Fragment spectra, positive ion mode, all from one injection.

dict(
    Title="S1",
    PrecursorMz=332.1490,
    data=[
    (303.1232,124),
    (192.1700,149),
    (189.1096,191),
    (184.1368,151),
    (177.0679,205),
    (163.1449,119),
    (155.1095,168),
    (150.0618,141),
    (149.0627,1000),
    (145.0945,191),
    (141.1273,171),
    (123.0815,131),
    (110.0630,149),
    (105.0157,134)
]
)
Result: Best ion formula, uncertain: C18H22NO5+. A better scan would help confirm this. Some main peaks are unassigned, so the spectrum may be mixed. It comes off at 303 s.

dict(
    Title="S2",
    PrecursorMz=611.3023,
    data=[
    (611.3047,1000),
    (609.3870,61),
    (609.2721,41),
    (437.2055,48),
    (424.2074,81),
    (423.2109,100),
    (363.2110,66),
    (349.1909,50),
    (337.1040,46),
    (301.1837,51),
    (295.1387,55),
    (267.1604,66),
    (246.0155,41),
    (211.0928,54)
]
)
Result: Composition C29H48NaO12+; not identified further. Another ion of the same compound would help confirm this. It comes off at 303 s.

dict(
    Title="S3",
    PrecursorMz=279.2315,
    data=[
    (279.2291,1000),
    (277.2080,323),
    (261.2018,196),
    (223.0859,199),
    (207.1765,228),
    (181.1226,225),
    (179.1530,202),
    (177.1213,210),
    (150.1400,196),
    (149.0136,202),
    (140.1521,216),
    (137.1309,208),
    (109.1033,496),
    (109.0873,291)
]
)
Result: Composition C18H31O2+; not identified further. A better scan would help confirm this. Some main peaks are unassigned, so the spectrum may be mixed. It comes off at 306 s.

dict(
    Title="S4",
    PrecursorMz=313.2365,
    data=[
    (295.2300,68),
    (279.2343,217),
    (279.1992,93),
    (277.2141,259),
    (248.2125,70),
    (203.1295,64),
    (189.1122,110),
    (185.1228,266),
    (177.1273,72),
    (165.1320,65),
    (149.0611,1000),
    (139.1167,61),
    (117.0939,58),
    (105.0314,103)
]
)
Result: Best ion formula, uncertain: C18H33O4+. It comes off at 306 s.
Peaks:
- 295.2300 C18H31O3+ (H2O lost)
- 277.2141 C18H29O2+ (2 H2O lost)
- 203.1295 C10H19O4+ (C8H14 lost)
- 189.1122 C9H17O4+ (C9H16 lost)
- 149.0611 C9H9O2+ (C9H24O2 lost)

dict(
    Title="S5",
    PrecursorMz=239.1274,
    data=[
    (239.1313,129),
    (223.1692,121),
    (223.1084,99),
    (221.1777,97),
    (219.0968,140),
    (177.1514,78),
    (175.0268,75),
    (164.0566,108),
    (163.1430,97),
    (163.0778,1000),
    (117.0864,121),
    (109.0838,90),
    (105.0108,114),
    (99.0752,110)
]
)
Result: Composition C13H19O4+; not identified further. A better scan would help confirm this. Some main peaks are unassigned, so the spectrum may be mixed. It comes off at 306 s.

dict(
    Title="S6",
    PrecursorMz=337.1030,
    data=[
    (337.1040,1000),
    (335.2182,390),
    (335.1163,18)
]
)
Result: Best ion formula, uncertain: C18H18NaO5+. Another ion of the same compound would help confirm this. It comes off at 307 s.

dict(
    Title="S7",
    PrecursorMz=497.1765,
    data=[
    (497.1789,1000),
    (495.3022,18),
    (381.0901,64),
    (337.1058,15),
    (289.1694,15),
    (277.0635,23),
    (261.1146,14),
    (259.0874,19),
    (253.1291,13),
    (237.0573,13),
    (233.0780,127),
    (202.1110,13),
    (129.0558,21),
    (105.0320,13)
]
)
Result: Likely formula C25H30O9 ([M+Na]+, ion C25H30NaO9+). Class: Benzene and substituted derivatives. A better scan would help confirm this. It comes off at 307 s.
Peaks:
- 497.1789 C25H30NaO9+ (precursor)
- 261.1146 C15H17O4+
- 253.1291 C10H21O7+
- 233.0780 C11H14NaO4+
- 129.0558 C6H9O3+

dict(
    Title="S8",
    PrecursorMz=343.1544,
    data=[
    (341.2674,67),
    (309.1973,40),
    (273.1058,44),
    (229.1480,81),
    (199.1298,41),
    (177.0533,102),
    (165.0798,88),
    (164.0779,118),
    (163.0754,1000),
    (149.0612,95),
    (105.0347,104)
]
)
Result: Likely Di(propylene glycol) dibenzoate, CC(COCC(C)OC(=O)c1ccccc1)OC(=O)c1ccccc1 (C20H22O5, [M+H]+). It comes off at 307 s.
Chance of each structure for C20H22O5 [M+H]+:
- Di(propylene glycol) dibenzoate, CC(COCC(C)OC(=O)c1ccccc1)OC(=O)c1ccccc1, p=83%
- 2-(2-benzoyloxypropoxy)propyl benzoate, CC(COC(=O)c1ccccc1)OCC(C)OC(=O)c1ccccc1, p=6%
- other, p=11%
Peaks:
- 177.0533 C10H9O3+ (C10H14O2 lost)
- 163.0754 C10H11O2+ (piece *CC(C)OC(=O)c1ccccc1)
- 149.0612 C9H9O2+ (piece *C(C)OC(=O)c1ccccc1)
- 105.0347 C7H5O+ benzoyl

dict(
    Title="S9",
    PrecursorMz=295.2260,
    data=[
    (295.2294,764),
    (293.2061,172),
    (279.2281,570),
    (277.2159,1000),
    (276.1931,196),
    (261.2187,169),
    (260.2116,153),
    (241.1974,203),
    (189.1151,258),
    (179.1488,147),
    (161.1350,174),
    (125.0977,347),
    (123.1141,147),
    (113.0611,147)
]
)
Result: Composition C18H31O3+; not identified further. Some main peaks are unassigned, so the spectrum may be mixed. It comes off at 308 s.

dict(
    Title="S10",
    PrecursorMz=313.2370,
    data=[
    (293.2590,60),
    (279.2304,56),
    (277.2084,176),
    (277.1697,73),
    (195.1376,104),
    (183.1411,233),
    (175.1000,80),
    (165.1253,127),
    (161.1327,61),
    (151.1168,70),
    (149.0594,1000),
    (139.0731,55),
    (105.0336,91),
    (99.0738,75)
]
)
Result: Best ion formula, uncertain: C18H33O4+. It comes off at 309 s.
Peaks:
- 195.1376 C12H19O2+ (C6H14O2 lost)
- 161.1327 C12H17+ (C6H16O4 lost)
- 149.0594 C9H9O2+ (C9H24O2 lost)
- 105.0336 C7H5O+

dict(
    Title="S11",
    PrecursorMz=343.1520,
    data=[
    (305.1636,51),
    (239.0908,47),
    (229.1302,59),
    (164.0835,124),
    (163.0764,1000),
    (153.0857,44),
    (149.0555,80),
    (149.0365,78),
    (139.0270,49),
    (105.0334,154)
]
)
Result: Tentatively Di(propylene glycol) dibenzoate, CC(COCC(C)OC(=O)c1ccccc1)OC(=O)c1ccccc1 (C20H22O5, [M+H]+). A better scan would help confirm this. It comes off at 309 s.
Chance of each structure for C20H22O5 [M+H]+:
- Di(propylene glycol) dibenzoate, CC(COCC(C)OC(=O)c1ccccc1)OC(=O)c1ccccc1, p=56%
- 2-(2-benzoyloxypropoxy)propyl benzoate, CC(COC(=O)c1ccccc1)OCC(C)OC(=O)c1ccccc1, p=4%
- other, p=40%
Peaks:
- 239.0908 C12H15O5+ (C8H8 lost)
- 163.0764 C10H11O2+ (C10H12O3 lost)
- 105.0334 C7H5O+

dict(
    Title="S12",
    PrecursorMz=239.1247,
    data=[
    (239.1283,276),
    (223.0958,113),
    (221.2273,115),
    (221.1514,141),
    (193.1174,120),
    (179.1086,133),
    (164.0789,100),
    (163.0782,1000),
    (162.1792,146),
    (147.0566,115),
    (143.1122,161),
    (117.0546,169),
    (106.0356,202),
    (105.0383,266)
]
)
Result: Composition C13H19O4+; not identified further. A better scan would help confirm this. Some main peaks are unassigned, so the spectrum may be mixed. It comes off at 309 s.

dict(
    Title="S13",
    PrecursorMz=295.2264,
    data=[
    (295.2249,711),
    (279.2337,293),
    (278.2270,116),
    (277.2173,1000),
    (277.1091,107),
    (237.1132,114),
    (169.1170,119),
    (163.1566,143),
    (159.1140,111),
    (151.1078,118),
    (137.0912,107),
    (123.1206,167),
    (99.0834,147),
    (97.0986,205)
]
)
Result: Composition C18H31O3+; not identified further. It comes off at 310 s.

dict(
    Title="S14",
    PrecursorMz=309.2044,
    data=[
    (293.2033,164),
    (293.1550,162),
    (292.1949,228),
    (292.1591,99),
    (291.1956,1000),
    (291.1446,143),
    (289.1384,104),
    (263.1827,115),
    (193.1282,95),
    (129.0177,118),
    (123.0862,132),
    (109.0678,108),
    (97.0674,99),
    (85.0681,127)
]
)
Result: Best ion formula, uncertain: C18H29O4+. A better scan would help confirm this. It comes off at 310 s.

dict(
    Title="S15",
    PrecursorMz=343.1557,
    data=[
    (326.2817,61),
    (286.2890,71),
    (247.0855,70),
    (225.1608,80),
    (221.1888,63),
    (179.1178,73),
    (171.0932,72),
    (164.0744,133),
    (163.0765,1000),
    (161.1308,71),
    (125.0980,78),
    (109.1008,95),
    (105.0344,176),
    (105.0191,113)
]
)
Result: [M+H]+ of C20H22O5; a weak lead is Di(propylene glycol) dibenzoate, CC(COCC(C)OC(=O)c1ccccc1)OC(=O)c1ccccc1 or something close to it. It comes off at 310 s.
Chance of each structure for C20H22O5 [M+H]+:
- Di(propylene glycol) dibenzoate, CC(COCC(C)OC(=O)c1ccccc1)OC(=O)c1ccccc1, p=43%
- 3-(3-benzoyloxypropoxy)propyl benzoate, O=C(OCCCOCCCOC(=O)c1ccccc1)c1ccccc1, p=3%
- 2-(2-benzoyloxypropoxy)propyl benzoate, CC(COC(=O)c1ccccc1)OCC(C)OC(=O)c1ccccc1, p=3%
- other, p=51%
Peaks:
- 163.0765 C10H11O2+ (C10H12O3 lost)
- 161.1308 C12H17+ (C8H6O5 lost)
- 109.1008 C8H13+
- 105.0344 C7H5O+
- 105.0191 C3H5O4+

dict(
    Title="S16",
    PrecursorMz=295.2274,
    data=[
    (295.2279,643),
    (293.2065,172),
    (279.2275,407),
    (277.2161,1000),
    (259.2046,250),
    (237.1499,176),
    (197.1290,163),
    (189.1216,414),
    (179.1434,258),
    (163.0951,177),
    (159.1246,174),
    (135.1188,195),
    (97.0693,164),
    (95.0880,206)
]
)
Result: Best ion formula, uncertain: C18H31O3+. It comes off at 311 s.

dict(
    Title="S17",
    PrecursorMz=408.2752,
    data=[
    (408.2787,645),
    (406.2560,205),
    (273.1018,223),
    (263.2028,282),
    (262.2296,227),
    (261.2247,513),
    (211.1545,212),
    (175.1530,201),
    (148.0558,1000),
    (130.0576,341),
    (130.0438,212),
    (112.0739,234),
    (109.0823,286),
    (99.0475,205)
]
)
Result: Composition C23H38NO5+; not identified further. A better scan would help confirm this. It comes off at 311 s.

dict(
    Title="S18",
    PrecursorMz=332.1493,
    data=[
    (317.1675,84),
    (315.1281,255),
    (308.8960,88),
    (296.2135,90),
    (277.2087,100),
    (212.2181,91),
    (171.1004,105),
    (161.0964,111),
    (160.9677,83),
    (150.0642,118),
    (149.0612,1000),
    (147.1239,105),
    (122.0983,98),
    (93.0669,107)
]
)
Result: Best ion formula, uncertain: C18H22NO5+. It comes off at 311 s.
Peaks:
- 171.1004 C9H15O3+ (C9H7NO2 lost)
- 161.0964 C11H13O+ (C7H9NO4 lost)
- 149.0612 C9H9O2+ (C9H13NO3 lost)
- 122.0983 C8H12N+

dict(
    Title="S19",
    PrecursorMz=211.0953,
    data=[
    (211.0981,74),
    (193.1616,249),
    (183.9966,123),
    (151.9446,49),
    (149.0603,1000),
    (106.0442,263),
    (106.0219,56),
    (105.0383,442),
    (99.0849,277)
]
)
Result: Likely 2-(2-Hydroxyethoxy)ethyl benzoate, O=C(OCCOCCO)c1ccccc1 (C11H14O4, [M+H]+). Some main peaks are unassigned, so the spectrum may be mixed. It comes off at 312 s.

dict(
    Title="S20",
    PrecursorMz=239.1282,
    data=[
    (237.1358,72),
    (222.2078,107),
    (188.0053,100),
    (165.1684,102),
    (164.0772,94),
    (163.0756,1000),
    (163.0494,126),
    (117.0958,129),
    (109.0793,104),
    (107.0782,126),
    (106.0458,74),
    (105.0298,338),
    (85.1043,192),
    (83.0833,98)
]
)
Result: Composition C13H19O4+; not identified further. A better scan would help confirm this. Some main peaks are unassigned, so the spectrum may be mixed. It comes off at 312 s.

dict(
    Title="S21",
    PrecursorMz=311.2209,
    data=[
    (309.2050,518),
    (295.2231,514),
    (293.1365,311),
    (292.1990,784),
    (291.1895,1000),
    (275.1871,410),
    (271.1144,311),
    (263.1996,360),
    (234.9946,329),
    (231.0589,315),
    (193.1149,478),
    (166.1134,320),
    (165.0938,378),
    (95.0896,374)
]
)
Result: Best ion formula, uncertain: C18H31O4+. A better scan would help confirm this. Some main peaks are unassigned, so the spectrum may be mixed. It comes off at 312 s.

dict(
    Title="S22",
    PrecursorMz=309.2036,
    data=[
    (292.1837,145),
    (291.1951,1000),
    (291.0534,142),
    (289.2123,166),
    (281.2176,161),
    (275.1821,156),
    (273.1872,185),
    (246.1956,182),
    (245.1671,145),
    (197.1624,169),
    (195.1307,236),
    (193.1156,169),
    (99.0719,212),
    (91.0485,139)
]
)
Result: Best ion formula, uncertain: C18H29O4+. A better scan would help confirm this. Some main peaks are unassigned, so the spectrum may be mixed. It comes off at 313 s.

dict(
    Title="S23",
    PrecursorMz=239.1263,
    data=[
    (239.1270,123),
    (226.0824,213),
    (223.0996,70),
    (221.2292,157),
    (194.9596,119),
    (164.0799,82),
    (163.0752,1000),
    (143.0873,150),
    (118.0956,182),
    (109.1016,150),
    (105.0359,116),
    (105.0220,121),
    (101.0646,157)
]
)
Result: Likely formula C13H18O4 ([M+H]+, ion C13H19O4+). A better scan would help confirm this. It comes off at 313 s.
Chance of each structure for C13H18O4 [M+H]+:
- 1-(2-hydroxypropoxy)propan-2-yl benzoate, CC(O)COCC(C)OC(=O)c1ccccc1, p=30%
- 3-(3-hydroxypropoxy)propyl benzoate, O=C(OCCCOCCCO)c1ccccc1, p=11%
- 2-(2-hydroxypropoxy)propyl benzoate, CC(O)COC(C)COC(=O)c1ccccc1, p=5%
- 1-(1-hydroxypropan-2-yloxy)propan-2-yl benzoate, CC(CO)OCC(C)OC(=O)c1ccccc1, p=5%
- 2-(1-hydroxypropan-2-yloxy)propyl benzoate, CC(CO)OC(C)COC(=O)c1ccccc1, p=3%
- other, p=46%
Peaks:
- 239.1270 C13H19O4+ (precursor)
- 163.0752 C10H11O2+ (C3H8O2 lost)
- 143.0873 C11H11+ (C2H8O4 lost)
- 109.1016 C8H13+ (C5H6O4 lost)

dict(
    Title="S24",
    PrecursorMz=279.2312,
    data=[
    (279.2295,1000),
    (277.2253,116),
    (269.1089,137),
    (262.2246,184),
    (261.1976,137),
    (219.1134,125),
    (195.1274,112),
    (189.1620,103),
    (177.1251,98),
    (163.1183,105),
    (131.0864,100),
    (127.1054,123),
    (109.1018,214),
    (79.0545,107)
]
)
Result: By mass alone: 109.1018 C8H13+. It comes off at 313 s.

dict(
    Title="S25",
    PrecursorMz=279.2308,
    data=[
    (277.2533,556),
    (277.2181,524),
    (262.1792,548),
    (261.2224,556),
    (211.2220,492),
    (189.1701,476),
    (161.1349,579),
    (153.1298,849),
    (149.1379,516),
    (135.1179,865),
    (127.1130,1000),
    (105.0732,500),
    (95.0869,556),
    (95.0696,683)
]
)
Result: Neutral losses: H2O to 261.2224. By mass alone: 135.1179 C10H15+, 95.0869 C7H11+. It comes off at 314 s.

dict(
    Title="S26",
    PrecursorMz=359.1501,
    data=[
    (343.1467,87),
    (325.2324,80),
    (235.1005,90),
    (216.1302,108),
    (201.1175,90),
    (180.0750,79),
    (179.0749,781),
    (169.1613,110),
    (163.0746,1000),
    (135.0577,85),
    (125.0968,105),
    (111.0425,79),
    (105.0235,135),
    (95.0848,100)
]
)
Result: Likely formula C20H22O6 ([M+H]+, ion C20H23O6+). Class: Benzene and substituted derivatives. A better scan would help confirm this. It comes off at 314 s.
Peaks:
- 163.0746 C10H11O2+ (C10H12O4 lost)
- 125.0968 C8H13O+
- 111.0425 C6H7O2+
- 95.0848 C7H11+

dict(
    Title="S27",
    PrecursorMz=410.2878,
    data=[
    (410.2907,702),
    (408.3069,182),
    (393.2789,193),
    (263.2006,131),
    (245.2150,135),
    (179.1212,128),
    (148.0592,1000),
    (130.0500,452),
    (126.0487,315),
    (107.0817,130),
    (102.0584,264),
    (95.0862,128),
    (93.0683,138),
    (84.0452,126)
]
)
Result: Likely formula C23H39NO5 ([M+H]+, ion C23H40NO5+). Class: Carboxylic acids and derivatives. It comes off at 316 s.
Peaks:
- 410.2907 C23H40NO5+ (precursor)
- 263.2006 C17H27O2+ (C6H13NO3 lost)
- 148.0592 C5H10NO4+
- 130.0500 C5H8NO3+
- 95.0862 C7H11+
- 93.0683 C7H9+
- 84.0452 C4H6NO+

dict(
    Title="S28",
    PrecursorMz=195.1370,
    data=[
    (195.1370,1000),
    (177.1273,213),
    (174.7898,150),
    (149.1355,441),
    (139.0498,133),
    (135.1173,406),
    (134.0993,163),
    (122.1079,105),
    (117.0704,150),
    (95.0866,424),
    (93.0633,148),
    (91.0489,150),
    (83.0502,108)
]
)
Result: Likely formula C12H18O2 ([M+H]+, ion C12H19O2+). It comes off at 317 s.
Chance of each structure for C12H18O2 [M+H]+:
- 2,2,3-trimethyl-4-oxatricyclo[4.3.1.03,7]decan-5-one, CC1(C)C2CCC3C(C2)C(=O)OC31C, p=12%
- 7-oxatricyclo[6.4.1.04,13]tridecan-6-one, O=C1CC2CCC3CCCCC(O1)C32, p=6%
- other, p=82%
Peaks:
- 195.1370 C12H19O2+ (precursor)
- 177.1273 C12H17O+ (H2O lost)
- 135.1173 C10H15+ (C2H4O2 lost)
- 117.0704 C9H9+ (C3H10O2 lost)
- 95.0866 C7H11+ (C5H8O2 lost)
- 83.0502 C5H7O+ (C7H12O lost)

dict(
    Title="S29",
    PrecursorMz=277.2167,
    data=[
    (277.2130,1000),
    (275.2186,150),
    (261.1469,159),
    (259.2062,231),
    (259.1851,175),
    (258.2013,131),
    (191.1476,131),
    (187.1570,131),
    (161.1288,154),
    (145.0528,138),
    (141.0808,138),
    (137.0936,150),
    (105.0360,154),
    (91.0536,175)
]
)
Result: Best ion formula, uncertain: C18H29O2+. Some main peaks are unassigned, so the spectrum may be mixed. It comes off at 317 s.

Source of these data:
Organism or sample type: Homo sapiens
Acquired on: maXis
Extract: 80% methanol
Clinical group: deceased
Method: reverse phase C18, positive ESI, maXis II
Treatment: decomposition of donor body outdoors
Material: skin swab
Project: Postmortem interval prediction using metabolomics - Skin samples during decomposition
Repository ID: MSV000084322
